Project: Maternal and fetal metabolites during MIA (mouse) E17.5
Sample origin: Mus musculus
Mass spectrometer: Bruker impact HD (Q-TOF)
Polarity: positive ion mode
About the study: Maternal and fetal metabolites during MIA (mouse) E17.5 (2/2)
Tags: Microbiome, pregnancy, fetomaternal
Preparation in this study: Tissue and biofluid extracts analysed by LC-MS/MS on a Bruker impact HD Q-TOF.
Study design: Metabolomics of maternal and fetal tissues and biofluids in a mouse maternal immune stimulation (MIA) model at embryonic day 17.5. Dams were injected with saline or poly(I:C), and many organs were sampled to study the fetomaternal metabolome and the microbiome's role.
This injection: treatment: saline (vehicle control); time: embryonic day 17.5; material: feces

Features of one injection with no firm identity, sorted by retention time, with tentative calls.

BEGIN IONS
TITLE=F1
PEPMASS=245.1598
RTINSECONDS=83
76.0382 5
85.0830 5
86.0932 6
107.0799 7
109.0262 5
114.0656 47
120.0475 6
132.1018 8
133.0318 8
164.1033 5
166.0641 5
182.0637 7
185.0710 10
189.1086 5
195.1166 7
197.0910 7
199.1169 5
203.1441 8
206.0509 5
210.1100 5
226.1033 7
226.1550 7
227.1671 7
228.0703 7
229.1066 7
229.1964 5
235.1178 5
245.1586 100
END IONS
Tentative composition C10H21N4O3+. A better scan would help confirm this.

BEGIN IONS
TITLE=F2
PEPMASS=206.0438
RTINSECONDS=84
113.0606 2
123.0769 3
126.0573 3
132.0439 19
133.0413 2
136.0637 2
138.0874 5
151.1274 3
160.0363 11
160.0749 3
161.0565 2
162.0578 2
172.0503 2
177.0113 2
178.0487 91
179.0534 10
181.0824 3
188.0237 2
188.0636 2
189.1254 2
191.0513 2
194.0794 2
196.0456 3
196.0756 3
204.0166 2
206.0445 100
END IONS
C10H8NO4+; most likely C10H7NO4 as [M+H]+. No structure assigned. A better scan would help confirm this. Estimated probability 0.85.
Possible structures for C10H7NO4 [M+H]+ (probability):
xanthurenic acid, O=C(O)c1cc(O)c2cccc(O)c2n1 (31%)
6-hydroxykynurenic acid, O=C(O)c1cc(=O)c2cc(O)ccc2[nH]1 (3%)
other (66%)
Peak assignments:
132.0439 C8H6NO+ (C2H2O3 lost)
178.0487 C9H8NO3+ (CO lost)
206.0445 C10H8NO4+ precursor

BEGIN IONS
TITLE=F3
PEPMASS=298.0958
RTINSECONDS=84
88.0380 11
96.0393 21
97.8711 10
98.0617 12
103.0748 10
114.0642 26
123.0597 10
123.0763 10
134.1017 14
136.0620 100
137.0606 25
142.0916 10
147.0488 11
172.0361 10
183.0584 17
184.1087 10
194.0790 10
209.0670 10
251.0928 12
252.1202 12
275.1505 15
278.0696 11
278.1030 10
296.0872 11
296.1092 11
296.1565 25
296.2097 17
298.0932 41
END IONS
Ion formula C11H16N5O3S+; adduct and structure open. A better scan would help confirm this.

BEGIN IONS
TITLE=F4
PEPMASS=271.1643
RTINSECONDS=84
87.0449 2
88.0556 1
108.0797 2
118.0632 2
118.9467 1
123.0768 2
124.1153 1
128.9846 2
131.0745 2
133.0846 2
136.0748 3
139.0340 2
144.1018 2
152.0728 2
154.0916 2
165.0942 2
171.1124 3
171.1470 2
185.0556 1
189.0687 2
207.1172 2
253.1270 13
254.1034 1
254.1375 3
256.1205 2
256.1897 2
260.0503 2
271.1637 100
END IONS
Neutral losses: NH3 to 254.1375. Small ions: 171.1124 C8H15N2O2+, 144.1018 C7H14NO2+, 108.0797 C7H10N+.

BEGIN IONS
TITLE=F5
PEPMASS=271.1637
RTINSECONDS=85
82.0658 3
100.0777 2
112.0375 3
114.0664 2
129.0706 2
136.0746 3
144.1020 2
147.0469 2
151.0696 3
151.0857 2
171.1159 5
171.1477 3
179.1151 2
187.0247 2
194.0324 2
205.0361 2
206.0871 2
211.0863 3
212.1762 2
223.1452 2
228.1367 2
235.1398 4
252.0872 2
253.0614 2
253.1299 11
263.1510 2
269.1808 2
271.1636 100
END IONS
Small ions: 144.1020 C7H14NO2+.

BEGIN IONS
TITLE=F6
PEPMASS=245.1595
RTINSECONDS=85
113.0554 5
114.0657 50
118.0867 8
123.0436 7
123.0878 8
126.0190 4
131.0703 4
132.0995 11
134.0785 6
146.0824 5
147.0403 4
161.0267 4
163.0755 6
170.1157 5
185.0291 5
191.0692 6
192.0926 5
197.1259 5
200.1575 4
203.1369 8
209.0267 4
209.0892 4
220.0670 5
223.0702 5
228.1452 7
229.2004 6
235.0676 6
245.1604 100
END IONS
Tentative composition C10H21N4O3+. A better scan would help confirm this. Estimated probability 0.78.
Peak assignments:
114.0657 C4H8N3O+ (C6H13NO2 lost)
118.0867 C5H12NO2+ (C5H9N3O lost)
123.0436 C7H7O2+ (C3H14N4O lost)
126.0190 C5H4NO3+ (C5H17N3 lost)
131.0703 C6H11O3+ (C4H10N4 lost)
146.0824 C9H10N2+•
245.1604 C10H21N4O3+ precursor

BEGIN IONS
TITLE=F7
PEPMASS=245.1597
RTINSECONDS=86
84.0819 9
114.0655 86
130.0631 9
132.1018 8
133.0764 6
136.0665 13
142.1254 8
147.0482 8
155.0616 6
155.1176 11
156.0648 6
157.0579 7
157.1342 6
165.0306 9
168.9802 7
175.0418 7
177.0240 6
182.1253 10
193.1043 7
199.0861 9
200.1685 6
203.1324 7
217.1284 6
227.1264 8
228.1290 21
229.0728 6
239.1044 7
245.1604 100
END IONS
Tentative composition C10H21N4O3+. Estimated probability 0.79.
Peak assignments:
114.0655 C4H8N3O+ (C6H13NO2 lost)
132.1018 C6H14NO2+ (C4H7N3O lost)
133.0764 C8H9N2+ (C2H12N2O3 lost)
155.1176 C8H15N2O+ (C2H6N2O2 lost)
156.0648 C7H10NO3+ (C3H11N3 lost)
217.1284 C8H17N4O3+ (C2H4 lost)
245.1604 C10H21N4O3+ precursor

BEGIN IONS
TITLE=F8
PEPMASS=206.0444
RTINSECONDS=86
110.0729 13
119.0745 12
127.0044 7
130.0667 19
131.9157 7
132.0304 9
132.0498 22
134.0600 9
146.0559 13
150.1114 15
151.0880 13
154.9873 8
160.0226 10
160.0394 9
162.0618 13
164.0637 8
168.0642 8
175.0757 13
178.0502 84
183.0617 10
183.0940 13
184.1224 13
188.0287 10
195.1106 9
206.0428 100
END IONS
Tentative composition C10H8NO4+.

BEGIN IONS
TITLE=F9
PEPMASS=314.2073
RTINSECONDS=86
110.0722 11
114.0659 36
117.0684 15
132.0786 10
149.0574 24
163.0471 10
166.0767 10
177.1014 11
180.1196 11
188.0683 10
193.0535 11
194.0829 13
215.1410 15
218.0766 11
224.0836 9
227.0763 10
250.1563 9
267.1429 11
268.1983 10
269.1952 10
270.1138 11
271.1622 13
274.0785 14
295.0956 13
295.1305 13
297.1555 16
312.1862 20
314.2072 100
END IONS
Tentative composition C15H28N3O4+. A better scan would help confirm this.

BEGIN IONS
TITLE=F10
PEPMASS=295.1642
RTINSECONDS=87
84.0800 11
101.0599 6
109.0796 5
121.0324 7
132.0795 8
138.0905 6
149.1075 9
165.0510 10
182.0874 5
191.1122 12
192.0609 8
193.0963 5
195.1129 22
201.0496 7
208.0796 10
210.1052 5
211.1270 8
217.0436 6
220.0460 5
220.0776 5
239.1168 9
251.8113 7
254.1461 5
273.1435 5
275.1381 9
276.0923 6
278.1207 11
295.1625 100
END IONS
Ion formula C15H23N2O4+; adduct and structure open. A better scan would help confirm this.

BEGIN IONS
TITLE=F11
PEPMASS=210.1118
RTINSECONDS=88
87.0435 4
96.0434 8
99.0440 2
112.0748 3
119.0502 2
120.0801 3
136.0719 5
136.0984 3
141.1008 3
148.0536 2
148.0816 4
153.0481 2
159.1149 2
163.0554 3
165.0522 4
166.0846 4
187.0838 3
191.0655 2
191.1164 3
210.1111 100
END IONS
C11H16NO3+; most likely C11H15NO3 as [M+H]+. No structure assigned.

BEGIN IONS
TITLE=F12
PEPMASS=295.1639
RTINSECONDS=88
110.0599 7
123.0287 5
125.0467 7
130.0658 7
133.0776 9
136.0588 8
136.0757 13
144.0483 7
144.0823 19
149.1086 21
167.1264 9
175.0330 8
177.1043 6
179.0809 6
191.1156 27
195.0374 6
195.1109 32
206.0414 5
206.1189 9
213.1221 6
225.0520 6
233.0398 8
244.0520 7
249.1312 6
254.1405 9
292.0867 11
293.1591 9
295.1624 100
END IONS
Small ions: 136.0757 C8H10NO+, 110.0599 C6H8NO+. Commonly read as 136.0757 (tyrosine immonium), though other structures fit.

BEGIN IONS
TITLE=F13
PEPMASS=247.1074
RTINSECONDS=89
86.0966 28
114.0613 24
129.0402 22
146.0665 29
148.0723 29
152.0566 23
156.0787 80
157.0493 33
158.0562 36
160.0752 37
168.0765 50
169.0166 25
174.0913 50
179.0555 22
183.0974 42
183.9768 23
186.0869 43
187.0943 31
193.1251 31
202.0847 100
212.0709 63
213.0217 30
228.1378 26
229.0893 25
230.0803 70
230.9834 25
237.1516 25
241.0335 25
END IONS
Neutral losses: NH3 to 230.0803, H2O + NH3 to 212.0709, CH3NO to 202.0847. Small ions: 86.0966 C5H12N+. Commonly read as 86.0966 (leucine or isoleucine immonium), though other structures fit.

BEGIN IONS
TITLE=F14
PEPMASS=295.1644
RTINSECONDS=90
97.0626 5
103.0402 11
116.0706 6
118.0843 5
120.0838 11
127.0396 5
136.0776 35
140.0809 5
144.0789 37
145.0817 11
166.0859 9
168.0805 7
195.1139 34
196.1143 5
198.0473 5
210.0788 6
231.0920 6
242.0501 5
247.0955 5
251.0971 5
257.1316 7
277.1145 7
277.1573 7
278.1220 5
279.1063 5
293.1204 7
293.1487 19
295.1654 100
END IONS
Ion formula C15H23N2O4+; adduct and structure open. A better scan would help confirm this.

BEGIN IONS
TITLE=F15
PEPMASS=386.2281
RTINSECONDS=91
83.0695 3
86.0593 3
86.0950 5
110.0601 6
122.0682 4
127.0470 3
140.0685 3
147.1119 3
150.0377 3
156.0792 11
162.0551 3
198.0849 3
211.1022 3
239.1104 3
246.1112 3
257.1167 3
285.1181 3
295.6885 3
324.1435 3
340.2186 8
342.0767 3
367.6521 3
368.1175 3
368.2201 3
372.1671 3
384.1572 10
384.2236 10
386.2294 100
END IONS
Small ions: 147.1119 C6H15N2O2+, 110.0601 C6H8NO+, 86.0593 C4H8NO+.

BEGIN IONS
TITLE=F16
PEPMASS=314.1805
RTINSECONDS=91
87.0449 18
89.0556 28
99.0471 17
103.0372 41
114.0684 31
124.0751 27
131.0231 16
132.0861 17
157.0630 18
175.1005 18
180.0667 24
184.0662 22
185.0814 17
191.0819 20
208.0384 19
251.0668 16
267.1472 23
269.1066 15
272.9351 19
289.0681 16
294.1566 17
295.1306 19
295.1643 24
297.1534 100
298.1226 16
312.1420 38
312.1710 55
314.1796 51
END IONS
Neutral losses: NH3 to 297.1534.

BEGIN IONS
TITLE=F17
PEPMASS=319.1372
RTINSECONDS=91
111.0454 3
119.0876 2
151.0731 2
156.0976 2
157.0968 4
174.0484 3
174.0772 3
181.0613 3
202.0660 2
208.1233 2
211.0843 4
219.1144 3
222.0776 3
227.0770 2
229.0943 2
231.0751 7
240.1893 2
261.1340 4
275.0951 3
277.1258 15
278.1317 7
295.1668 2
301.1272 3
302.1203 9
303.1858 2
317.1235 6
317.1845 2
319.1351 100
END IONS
Neutral losses: H2O to 301.1272, C2H2O to 277.1258. Small ions: 157.0968 C7H13N2O2+.

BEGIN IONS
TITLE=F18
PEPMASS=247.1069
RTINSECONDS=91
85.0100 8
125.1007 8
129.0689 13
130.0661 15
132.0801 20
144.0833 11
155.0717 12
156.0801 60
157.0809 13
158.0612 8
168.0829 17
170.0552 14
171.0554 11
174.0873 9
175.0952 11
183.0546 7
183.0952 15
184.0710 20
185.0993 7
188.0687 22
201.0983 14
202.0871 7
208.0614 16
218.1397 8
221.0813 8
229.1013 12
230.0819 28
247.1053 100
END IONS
Small ions: 156.0801 C11H10N+, 132.0801 C9H10N+, 129.0689 C10H9+.

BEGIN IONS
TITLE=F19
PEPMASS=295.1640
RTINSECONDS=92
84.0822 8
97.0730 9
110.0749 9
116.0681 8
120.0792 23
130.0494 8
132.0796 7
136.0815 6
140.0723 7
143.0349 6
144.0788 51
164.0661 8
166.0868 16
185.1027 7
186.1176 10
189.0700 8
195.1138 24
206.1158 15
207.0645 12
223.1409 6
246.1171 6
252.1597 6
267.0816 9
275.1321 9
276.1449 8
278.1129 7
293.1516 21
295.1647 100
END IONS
Tentative composition C15H23N2O4+. A better scan would help confirm this.
